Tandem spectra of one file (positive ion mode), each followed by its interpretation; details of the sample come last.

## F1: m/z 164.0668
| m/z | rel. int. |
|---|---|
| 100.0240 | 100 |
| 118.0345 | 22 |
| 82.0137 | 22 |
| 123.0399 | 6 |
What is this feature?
Likely magnesium adduct ion: MgC6H10N3O+. Observed at 0.6 min.

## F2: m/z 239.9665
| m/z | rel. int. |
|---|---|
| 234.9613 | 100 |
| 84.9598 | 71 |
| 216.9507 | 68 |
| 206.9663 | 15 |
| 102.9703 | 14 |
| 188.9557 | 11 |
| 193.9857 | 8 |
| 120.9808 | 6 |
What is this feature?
Likely inorganic or metal-containing ion. Observed at 0.6 min.

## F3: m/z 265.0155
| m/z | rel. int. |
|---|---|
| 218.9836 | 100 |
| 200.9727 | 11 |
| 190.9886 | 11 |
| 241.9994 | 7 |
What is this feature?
Likely metal adduct ion. Observed at 0.6 min.

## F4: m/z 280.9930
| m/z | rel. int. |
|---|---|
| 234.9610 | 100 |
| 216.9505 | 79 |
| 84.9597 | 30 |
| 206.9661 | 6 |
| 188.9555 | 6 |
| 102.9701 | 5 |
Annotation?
Likely inorganic or metal-containing ion. Observed at 0.6 min.

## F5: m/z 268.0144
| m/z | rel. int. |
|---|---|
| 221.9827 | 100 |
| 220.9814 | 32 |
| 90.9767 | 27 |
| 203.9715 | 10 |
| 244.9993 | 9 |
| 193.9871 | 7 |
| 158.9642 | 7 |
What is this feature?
Likely inorganic or metal-containing ion. Observed at 0.6 min.

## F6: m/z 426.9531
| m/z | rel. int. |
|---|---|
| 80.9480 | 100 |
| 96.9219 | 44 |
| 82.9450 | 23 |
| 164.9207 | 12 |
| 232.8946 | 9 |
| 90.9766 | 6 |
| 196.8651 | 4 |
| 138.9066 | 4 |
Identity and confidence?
Likely inorganic or metal-containing ion. Observed at 0.6 min.

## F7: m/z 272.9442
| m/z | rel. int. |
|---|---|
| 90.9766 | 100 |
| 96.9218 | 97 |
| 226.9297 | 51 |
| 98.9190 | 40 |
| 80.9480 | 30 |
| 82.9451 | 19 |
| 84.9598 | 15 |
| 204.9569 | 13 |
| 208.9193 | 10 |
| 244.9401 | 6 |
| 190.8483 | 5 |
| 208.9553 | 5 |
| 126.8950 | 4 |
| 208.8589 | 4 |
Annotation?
Likely inorganic or metal-containing ion. Observed at 0.6 min.

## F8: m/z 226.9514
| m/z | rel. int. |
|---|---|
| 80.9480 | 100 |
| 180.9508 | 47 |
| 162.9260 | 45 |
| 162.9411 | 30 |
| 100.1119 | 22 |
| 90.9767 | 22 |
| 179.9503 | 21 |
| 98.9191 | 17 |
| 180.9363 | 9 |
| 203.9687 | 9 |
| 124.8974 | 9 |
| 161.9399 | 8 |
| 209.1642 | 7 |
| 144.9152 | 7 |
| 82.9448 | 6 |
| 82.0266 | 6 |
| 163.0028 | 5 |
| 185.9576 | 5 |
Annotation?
Likely inorganic or metal-containing ion. Observed at 0.6 min.

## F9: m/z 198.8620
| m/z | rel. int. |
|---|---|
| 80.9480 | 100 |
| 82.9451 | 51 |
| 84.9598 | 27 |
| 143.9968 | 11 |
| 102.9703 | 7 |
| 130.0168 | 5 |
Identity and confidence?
Likely inorganic or metal-containing ion. Observed at 0.7 min.

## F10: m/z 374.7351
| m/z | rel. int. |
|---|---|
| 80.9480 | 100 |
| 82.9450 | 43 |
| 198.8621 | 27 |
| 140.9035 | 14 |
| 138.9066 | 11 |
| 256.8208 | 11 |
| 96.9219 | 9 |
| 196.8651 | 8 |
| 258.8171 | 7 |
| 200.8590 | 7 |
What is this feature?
Likely inorganic or metal-containing ion. Observed at 0.7 min.

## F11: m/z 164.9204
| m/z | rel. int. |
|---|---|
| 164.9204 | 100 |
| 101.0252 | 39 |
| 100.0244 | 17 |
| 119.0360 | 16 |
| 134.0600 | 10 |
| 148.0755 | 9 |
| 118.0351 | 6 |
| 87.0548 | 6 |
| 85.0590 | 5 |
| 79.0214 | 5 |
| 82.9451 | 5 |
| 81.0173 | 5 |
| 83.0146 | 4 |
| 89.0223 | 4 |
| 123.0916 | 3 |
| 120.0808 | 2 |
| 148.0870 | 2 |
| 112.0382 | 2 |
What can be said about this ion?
No confident formula. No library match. Observed at 0.7 min.

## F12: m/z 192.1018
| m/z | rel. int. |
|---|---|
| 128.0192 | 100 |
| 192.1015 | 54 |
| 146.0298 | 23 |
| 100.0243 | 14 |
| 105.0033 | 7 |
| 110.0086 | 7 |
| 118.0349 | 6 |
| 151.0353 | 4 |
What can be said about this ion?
Best ion formula, uncertain: C11H14NO2+. This spectrum alone may not be enough to confirm it. Much of the strong signal is not assigned to this ion. Observed at 0.9 min.

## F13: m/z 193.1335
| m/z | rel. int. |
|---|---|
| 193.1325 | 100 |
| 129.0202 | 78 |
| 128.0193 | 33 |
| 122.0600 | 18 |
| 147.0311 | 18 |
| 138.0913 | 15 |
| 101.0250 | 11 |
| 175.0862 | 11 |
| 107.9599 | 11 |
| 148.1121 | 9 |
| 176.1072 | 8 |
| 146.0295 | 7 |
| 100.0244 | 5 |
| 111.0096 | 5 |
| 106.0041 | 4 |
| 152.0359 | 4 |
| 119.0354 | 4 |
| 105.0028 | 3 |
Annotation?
Best ion formula, uncertain: C11H17N2O+. This spectrum alone may not be enough to confirm it. Observed at 1.0 min.

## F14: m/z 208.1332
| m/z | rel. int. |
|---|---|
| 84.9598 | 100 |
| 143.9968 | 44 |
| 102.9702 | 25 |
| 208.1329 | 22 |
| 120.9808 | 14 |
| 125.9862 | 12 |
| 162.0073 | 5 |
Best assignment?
Best ion formula, uncertain: C12H18NO2+. Much of the strong signal is not assigned to this ion. Observed at 1.0 min.

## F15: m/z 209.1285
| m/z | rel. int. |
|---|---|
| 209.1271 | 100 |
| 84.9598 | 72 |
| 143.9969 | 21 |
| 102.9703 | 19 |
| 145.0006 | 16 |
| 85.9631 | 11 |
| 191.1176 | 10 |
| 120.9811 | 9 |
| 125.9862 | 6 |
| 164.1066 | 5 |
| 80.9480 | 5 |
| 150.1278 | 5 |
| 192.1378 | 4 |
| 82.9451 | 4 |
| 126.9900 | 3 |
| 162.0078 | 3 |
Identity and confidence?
Best ion formula, uncertain: C11H17N2O2+. This scan alone may not settle the call. Much of the strong signal is not assigned to this ion. Observed at 1.0 min.

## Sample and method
Source given for the study: environmental samples
MS platform: Q Exactive
Preparation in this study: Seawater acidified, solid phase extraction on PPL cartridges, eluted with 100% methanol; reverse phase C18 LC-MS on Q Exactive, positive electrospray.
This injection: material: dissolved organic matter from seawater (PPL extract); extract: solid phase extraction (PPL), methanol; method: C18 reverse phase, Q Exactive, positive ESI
Project: Lab ETNP 2017 and 2018
Keywords: DOM, marine metabolomes
